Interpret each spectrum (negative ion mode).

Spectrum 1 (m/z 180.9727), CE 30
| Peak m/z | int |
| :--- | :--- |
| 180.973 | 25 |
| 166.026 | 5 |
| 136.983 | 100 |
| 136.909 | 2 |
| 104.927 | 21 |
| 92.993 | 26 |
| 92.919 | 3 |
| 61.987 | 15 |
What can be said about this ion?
Reads as inorganic or metal-containing ion. (p = 0.80). tR 11.4 min.

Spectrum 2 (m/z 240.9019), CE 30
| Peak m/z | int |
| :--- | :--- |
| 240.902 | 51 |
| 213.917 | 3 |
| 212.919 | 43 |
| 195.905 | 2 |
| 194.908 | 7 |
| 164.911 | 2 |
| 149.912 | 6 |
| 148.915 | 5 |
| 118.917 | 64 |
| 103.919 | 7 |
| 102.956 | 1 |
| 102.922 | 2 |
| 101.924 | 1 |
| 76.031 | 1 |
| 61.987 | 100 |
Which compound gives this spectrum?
Reads as inorganic or metal-containing ion. (p = 0.80). tR 11.4 min.

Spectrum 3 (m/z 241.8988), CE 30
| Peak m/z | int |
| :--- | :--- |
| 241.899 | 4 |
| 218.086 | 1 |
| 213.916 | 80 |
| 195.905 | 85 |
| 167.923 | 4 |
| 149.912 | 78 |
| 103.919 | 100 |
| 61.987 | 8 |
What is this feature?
Reads as inorganic or metal-containing ion. (p = 0.80). tR 11.4 min.

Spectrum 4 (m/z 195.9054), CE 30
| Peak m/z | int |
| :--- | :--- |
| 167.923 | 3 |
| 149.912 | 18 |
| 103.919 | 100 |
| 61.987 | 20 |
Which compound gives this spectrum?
Reads as inorganic or metal-containing ion. (p = 0.80). tR 11.4 min.

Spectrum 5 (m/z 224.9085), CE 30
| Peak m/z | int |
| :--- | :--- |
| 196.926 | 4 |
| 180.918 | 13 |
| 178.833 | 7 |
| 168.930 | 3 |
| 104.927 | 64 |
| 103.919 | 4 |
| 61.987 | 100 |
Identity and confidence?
Reads as inorganic or metal-containing ion. (p = 0.80) The spectrum may be mixed. tR 11.4 min.

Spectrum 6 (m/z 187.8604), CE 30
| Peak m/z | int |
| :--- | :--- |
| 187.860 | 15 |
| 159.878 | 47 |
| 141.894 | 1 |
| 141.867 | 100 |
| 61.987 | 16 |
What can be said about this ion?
Reads as inorganic or metal-containing ion. (p = 0.80). tR 11.4 min.

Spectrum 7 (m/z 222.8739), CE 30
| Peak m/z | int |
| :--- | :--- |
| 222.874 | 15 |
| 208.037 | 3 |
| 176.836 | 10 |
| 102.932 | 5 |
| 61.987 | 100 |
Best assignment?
Reads as inorganic or metal-containing ion. (p = 0.80). tR 11.4 min.

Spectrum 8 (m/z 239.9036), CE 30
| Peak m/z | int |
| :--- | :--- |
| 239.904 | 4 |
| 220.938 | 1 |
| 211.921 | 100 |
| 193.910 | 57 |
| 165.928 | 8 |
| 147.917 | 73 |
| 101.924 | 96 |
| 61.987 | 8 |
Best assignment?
Reads as inorganic or metal-containing ion. (p = 0.80). tR 11.4 min.

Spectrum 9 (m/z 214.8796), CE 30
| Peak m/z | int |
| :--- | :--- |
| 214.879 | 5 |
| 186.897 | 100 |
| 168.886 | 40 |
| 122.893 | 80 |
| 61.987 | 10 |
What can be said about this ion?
Reads as inorganic or metal-containing ion. (p = 0.80). tR 11.4 min.

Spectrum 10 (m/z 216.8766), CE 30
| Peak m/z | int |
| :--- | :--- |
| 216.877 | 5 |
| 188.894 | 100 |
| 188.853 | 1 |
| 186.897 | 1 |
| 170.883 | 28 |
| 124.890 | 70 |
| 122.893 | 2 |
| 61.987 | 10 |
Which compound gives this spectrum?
Reads as inorganic or metal-containing ion. (p = 0.80). tR 11.4 min.

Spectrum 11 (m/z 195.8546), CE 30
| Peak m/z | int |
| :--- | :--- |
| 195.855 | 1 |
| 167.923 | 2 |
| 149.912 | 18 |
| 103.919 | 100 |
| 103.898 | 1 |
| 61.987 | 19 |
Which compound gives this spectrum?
Reads as inorganic or metal-containing ion. (p = 0.80) The spectrum may be mixed. tR 11.4 min.

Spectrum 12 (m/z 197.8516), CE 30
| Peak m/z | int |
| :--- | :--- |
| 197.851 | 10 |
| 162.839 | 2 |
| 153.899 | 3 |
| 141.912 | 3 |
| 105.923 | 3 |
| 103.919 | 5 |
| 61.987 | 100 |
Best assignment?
Reads as inorganic or metal-containing ion. (p = 0.80). tR 11.4 min.

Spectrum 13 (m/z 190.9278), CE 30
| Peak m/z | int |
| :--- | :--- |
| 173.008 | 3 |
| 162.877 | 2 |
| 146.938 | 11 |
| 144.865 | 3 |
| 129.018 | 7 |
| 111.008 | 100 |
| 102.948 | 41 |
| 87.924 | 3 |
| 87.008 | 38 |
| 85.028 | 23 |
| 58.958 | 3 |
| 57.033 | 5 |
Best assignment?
Reads as inorganic or metal-containing ion. A better scan would help confirm this. (p = 0.78) The spectrum may be mixed. tR 11.4 min.

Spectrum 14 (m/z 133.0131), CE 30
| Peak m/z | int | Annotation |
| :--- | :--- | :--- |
| 133.013 | 18 | precursor |
| 115.003 | 100 | C4H3O4- (loss of H2O) |
| 74.946 | 7 |  |
| 74.069 | 8 |  |
| 71.012 | 52 | C3H3O2- (loss of CH2O3) |
| 59.892 | 8 |  |
Annotation?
The ion is C4H5O5-. A better scan would help confirm this. (p = 0.93). tR 11.4 min.

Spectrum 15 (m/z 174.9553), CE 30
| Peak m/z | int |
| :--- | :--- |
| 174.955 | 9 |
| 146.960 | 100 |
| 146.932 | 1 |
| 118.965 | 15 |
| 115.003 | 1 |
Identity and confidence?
Reads as inorganic or metal-containing ion. (p = 0.80). tR 11.4 min.

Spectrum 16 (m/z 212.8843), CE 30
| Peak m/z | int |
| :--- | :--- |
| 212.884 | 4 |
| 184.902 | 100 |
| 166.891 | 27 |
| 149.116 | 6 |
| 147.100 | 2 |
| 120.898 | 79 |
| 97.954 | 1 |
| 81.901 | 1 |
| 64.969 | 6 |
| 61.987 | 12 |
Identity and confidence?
Reads as inorganic or metal-containing ion. (p = 0.80). tR 11.4 min.

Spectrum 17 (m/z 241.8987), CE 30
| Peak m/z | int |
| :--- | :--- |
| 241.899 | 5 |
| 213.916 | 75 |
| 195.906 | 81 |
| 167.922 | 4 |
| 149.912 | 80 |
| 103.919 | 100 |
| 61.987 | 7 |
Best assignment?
Reads as inorganic or metal-containing ion. (p = 0.80). tR 11.4 min.

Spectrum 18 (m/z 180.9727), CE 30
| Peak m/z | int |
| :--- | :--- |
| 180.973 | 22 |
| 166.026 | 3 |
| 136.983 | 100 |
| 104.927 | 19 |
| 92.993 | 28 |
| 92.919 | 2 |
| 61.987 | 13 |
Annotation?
Reads as inorganic or metal-containing ion. (p = 0.80). tR 11.4 min.

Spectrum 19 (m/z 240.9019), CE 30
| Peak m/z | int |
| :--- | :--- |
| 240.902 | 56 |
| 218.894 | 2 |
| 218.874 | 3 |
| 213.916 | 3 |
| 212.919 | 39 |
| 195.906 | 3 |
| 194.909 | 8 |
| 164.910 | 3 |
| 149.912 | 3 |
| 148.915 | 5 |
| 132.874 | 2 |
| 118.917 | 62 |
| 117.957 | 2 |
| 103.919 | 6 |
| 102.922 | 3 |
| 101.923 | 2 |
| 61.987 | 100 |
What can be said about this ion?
Reads as inorganic or metal-containing ion. (p = 0.80). tR 11.4 min.

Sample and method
Organism: Arabidopsis thaliana
Instrument: Thermo Q Exactive HF hybrid Orbitrap
Method: HILIC amide, negative mode
Material: plant tissue
Study: Arabidopsis Nit1 knockout metabolomics
Accession: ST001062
